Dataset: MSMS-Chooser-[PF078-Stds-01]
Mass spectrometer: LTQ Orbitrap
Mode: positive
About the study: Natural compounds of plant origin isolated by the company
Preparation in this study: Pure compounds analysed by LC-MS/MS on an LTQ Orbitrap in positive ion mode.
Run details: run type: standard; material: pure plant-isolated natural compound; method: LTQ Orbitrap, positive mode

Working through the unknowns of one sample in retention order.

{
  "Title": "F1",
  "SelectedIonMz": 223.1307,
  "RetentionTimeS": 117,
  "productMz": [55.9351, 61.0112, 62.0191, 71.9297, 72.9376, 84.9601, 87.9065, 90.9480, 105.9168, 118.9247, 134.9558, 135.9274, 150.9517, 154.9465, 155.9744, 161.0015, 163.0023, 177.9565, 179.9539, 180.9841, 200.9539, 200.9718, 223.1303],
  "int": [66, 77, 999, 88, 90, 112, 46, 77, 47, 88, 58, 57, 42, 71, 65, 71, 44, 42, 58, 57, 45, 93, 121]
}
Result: Ion formula C11H20NaO3+; adduct and structure open. This ion alone may not settle the call. Some main peaks are unassigned, so the spectrum may be mixed.

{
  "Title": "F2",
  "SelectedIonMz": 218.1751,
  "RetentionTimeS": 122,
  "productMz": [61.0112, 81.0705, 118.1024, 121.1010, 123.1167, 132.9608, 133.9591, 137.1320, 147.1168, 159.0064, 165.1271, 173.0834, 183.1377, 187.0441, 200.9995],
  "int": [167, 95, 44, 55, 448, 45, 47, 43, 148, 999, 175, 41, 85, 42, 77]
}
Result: Best ion formula, uncertain: C11H24NO3+. Some main peaks are unassigned, so the spectrum may be mixed.

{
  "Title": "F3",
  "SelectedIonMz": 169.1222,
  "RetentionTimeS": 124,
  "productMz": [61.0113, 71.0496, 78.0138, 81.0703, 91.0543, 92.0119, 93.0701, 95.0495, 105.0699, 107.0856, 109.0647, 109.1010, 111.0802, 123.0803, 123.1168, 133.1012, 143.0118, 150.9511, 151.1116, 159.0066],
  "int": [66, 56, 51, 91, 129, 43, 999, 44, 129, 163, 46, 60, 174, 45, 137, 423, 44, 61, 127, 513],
  "ion": ["", "C4H7O+ (C6H10O lost)", "", "C6H9+ (C4H8O2 lost)", "C7H7+ (C3H10O2 lost)", "", "C7H9+ (C3H8O2 lost)", "C6H7O+ (C4H10O lost)", "C8H9+ (C2H8O2 lost)", "C8H11+ (C2H6O2 lost)", "C7H9O+ (C3H8O lost)", "C8H13+ (C2H4O2 lost)", "C7H11O+ (C3H6O lost)", "C8H11O+ (C2H6O lost)", "C9H15+ (CH2O2 lost)", "C10H13+ (2 H2O lost)", "", "", "C10H15O+ (H2O lost)", ""]
}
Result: Ion C10H17O2+, likely [M+H]+ of C10H16O2; structure open. Confidence 0.83.

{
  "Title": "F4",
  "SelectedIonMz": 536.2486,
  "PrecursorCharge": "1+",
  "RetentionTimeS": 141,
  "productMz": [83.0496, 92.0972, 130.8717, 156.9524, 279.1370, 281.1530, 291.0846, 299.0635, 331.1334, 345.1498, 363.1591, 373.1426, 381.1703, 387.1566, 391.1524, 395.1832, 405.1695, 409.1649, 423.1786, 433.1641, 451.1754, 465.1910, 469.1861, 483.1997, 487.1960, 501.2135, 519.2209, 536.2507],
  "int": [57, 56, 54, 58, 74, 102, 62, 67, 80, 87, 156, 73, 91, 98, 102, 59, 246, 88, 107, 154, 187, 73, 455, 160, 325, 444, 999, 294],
  "ion": ["C5H7O+", "", "", "", "C19H19O2+", "C19H21O2+", "C15H15O6+", "", "", "", "", "C24H21O4+ (C3H17NO6 lost)", "", "C25H23O4+ (C2H15NO6 lost)", "C24H23O5+ (C3H15NO5 lost)", "C24H27O5+ (C3H11NO5 lost)", "C25H25O5+ (C2H13NO5 lost)", "C24H25O6+ (C3H13NO4 lost)", "C25H27O6+ (C2H11NO4 lost)", "C26H25O6+ (CH13NO4 lost)", "C26H27O7+ (CH11NO3 lost)", "C27H29O7+ (H9NO3 lost)", "C26H29O8+ (CH9NO2 lost)", "C27H31O8+ (2 H2O + NH3 lost)", "C26H31O9+ (CH7NO lost)", "C27H33O9+ (H2O + NH3 lost)", "C27H35O10+ (NH3 lost)", "C27H38NO10+ precursor"]
}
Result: Ion C27H38NO10+, likely [M+NH4]+ of C27H34O10; structure open. Confidence 0.82.
Ranked candidates for C27H34O10 [M+NH4]+: 0.14 COC(=O)CC1OC(C)(C)C2CC(=O)C3(C)C(CCC4(C)C(C5=CC(=O)OC5O)OC(=O)C5OC543)C12C; 0.86 something else

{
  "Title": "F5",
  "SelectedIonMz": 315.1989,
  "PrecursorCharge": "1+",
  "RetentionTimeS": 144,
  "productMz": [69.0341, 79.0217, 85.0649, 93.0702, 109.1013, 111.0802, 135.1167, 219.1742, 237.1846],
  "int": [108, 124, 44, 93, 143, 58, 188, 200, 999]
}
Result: Candidate ion formulas, none certain: C17H31O3S+ (100% of fragment height). Assuming C17H31O3S+: fragments: 237.1846 C15H25O2+, 219.1742 C15H23O+, 135.1167 C10H15+, 111.0802 C7H11O+, 109.1013 C8H13+, 93.0702 C7H9+, 85.0649 C5H9O+, 79.0217 C2H7OS+, 69.0341 C4H5O+.

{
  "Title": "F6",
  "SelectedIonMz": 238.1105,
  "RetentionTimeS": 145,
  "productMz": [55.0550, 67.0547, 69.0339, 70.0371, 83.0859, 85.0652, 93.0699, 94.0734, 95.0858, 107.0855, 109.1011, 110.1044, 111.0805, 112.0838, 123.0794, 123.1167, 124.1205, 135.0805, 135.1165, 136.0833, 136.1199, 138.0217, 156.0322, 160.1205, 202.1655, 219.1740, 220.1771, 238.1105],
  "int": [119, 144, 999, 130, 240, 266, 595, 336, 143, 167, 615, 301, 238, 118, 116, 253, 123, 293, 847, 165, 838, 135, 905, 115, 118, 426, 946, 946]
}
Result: Fragments with one fitting formula: 135.1165 C10H15+, 123.1167 C9H15+, 109.1011 C8H13+, 107.0855 C8H11+, 95.0858 C7H11+, 93.0699 C7H9+, 85.0652 C5H9O+, 83.0859 C6H11+, 67.0547 C5H7+, 55.0550 C4H7+.

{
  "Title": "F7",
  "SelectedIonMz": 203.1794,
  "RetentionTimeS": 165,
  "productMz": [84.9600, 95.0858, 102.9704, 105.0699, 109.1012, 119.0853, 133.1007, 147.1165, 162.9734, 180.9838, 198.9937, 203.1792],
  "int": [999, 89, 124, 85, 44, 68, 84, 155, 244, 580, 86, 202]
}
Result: Ion formula C15H23+; adduct and structure open. Some main peaks are unassigned, so the spectrum may be mixed.

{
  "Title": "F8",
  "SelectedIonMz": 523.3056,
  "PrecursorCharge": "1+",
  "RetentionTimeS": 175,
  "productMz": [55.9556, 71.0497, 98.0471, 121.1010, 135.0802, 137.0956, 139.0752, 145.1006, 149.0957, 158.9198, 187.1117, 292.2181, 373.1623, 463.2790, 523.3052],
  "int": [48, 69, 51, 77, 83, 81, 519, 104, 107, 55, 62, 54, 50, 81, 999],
  "ion": ["", "C4H7O+", "", "C9H13+", "C9H11O+", "C9H13O+", "C8H11O2+", "C11H13+", "C10H13O+", "", "C13H15O+", "C22H28+•", "C21H25O6+ (C11H18 lost)", "", "C32H43O6+ precursor"]
}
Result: Best ion formula, uncertain: C32H43O6+. Confidence 0.78.

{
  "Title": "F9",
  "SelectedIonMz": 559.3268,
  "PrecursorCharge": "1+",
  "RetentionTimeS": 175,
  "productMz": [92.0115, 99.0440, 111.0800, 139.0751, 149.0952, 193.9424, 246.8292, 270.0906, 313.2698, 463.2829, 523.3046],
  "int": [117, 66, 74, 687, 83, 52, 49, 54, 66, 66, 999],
  "ion": ["", "C5H7O2+", "C7H11O+", "C8H11O2+", "C10H13O+", "", "", "", "", "C30H39O4+ (C2H8O4 lost)", "C32H43O6+ (2 H2O lost)"]
}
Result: Best ion formula, uncertain: C32H47O8+. Confidence 0.74.

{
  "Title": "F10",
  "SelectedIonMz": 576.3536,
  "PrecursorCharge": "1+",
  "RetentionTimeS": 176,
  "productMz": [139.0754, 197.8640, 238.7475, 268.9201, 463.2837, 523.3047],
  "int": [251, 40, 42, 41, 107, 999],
  "ion": ["C8H11O2+", "", "", "", "C30H39O4+ (C2H11NO4 lost)", "C32H43O6+ (2 H2O + NH3 lost)"]
}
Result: Best ion formula, uncertain: C32H50NO8+. Confidence 0.71.

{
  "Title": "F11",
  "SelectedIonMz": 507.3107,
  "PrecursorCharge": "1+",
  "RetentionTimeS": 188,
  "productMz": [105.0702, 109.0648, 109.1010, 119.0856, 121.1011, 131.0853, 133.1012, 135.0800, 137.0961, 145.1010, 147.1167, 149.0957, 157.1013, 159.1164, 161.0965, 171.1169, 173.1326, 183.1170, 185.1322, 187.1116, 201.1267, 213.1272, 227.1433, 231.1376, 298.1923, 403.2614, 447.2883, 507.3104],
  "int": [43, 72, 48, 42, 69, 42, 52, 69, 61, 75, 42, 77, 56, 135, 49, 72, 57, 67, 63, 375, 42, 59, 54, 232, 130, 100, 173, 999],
  "ion": ["C8H9+", "C7H9O+", "C8H13+", "C9H11+", "C9H13+", "C10H11+", "C10H13+", "C9H11O+", "C9H13O+", "C11H13+", "C11H15+", "C10H13O+", "C12H13+", "C12H15+", "C11H13O+", "C13H15+", "C13H17+", "C14H15+", "C14H17+", "C13H15O+", "C14H17O+", "C15H17O+", "C16H19O+", "C15H19O2+", "C20H26O2+•", "C28H35O2+ (C4H8O3 lost)", "C30H39O3+ (C2H4O2 lost)", "C32H43O5+ precursor"]
}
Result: Best ion formula, uncertain: C32H43O5+. Confidence 0.63.

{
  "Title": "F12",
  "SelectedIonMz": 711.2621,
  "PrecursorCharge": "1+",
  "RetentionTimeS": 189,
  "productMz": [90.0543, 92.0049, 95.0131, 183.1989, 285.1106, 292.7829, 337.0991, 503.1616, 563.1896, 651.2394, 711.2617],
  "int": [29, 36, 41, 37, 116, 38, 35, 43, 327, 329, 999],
  "ion": ["", "", "C5H3O2+", "", "", "", "", "", "C29H32NaO10+ (C6H12O4 lost)", "C33H40NaO12+ (C2H4O2 lost)", "C35H44NaO14+ precursor"]
}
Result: Best ion formula, uncertain: C35H44NaO14+. Confidence 0.80.

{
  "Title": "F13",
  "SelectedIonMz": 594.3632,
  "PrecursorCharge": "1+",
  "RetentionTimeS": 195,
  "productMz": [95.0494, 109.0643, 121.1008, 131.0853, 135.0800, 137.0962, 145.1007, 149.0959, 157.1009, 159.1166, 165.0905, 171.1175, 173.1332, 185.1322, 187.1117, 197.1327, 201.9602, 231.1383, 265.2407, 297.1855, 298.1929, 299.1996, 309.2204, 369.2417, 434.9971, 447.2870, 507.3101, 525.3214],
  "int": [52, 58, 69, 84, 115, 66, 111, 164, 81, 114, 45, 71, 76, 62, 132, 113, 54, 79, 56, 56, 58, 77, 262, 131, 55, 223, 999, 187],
  "ion": ["C6H7O+", "C7H9O+", "C9H13+", "C10H11+", "C9H11O+", "C9H13O+", "C11H13+", "C10H13O+", "C12H13+", "C12H15+", "C10H13O2+", "C13H15+", "C13H17+", "C14H17+", "C13H15O+", "C15H17+", "", "C15H19O2+", "", "C20H25O2+", "", "C20H27O2+", "C22H29O+", "C24H33O3+", "", "C30H39O3+ (C2H13NO6 lost)", "", ""]
}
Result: Best ion formula, uncertain: C32H52NO9+. Confidence 0.51.

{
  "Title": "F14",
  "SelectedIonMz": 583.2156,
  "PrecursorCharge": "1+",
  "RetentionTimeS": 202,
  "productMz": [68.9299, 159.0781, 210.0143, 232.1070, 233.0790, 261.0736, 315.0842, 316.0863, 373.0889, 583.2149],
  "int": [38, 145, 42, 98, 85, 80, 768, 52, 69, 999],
  "ion": ["", "C9H12NaO+", "", "C12H17NaO3+•", "C11H14NaO4+", "C12H14NaO5+", "", "", "C17H18NaO8+", "C29H36NaO11+ precursor"]
}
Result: Best ion formula, uncertain: C29H36NaO11+. Confidence 0.68.

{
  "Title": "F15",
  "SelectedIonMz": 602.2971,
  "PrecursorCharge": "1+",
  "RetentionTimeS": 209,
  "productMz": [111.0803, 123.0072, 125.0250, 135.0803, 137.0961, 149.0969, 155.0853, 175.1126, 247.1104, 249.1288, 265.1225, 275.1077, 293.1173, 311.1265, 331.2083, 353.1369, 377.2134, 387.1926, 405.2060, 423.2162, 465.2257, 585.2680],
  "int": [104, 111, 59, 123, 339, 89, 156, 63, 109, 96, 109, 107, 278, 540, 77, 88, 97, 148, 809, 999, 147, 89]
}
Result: Fragments with one fitting formula: 155.0853 C12H11+, 149.0969 C10H13O+. Candidate ion formulas, none certain: C32H44NO10+ (92% of fragment height).

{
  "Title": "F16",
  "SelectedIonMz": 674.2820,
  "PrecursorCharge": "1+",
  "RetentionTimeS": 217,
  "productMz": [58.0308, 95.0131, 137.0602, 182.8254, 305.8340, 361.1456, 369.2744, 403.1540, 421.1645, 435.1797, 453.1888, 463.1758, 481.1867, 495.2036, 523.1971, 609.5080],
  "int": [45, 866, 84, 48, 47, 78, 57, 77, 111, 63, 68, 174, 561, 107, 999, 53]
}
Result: Fragments with one fitting formula: 95.0131 C5H3O2+. Candidate ion formulas, none certain: C34H44NO13+ (82% of fragment height).

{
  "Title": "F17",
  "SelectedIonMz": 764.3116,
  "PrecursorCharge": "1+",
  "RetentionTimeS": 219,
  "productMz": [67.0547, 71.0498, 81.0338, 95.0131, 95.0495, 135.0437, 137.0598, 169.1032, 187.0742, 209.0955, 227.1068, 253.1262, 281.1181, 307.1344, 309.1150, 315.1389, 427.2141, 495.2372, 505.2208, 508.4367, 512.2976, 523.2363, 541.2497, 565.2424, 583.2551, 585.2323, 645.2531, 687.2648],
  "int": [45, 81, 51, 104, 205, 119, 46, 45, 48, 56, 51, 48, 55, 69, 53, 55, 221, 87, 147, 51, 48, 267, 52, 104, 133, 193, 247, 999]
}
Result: Fragments with one fitting formula: 95.0495 C6H7O+, 95.0131 C5H3O2+, 81.0338 C5H5O+, 71.0498 C4H7O+.

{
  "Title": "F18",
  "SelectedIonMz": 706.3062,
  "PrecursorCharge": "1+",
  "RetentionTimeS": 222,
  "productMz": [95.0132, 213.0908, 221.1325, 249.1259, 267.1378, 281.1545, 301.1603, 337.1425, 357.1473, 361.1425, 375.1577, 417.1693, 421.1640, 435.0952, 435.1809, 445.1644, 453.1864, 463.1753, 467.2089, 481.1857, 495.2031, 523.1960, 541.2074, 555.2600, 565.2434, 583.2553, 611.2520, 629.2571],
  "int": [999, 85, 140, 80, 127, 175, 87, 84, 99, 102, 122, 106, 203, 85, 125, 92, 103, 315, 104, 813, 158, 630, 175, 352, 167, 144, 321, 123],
  "ion": ["C5H3O2+", "C14H13O2+", "C17H17+", "C18H17O+", "C18H19O2+", "C19H21O2+", "C22H21O+", "C21H21O4+", "C24H21O3+", "C23H21O4+", "C24H23O4+", "", "C25H25O6+", "", "C26H27O6+", "", "C18H31NO12+•", "", "C27H31O7+", "C27H29O8+", "C28H31O8+", "", "C29H33O10+ (C6H15NO4 lost)", "C31H39O9+ (C4H9NO5 lost)", "C32H37O9+ (C3H11NO5 lost)", "C32H39O10+ (C3H9NO4 lost)", "C33H39O11+ (C2H9NO3 lost)", "C33H41O12+ (C2H7NO2 lost)"]
}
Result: Best ion formula, uncertain: C35H48NO14+. Confidence 0.65.

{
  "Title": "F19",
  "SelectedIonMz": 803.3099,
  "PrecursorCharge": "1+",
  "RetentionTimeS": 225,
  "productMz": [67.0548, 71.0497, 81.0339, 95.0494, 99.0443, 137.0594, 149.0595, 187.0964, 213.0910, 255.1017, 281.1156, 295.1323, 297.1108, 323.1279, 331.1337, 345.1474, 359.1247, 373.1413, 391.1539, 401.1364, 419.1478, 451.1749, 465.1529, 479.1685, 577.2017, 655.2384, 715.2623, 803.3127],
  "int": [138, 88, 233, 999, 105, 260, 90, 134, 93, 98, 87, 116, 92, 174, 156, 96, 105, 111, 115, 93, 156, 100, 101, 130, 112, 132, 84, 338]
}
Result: Fragments with one fitting formula: 95.0494 C6H7O+, 81.0339 C5H5O+, 71.0497 C4H7O+, 67.0548 C5H7+.
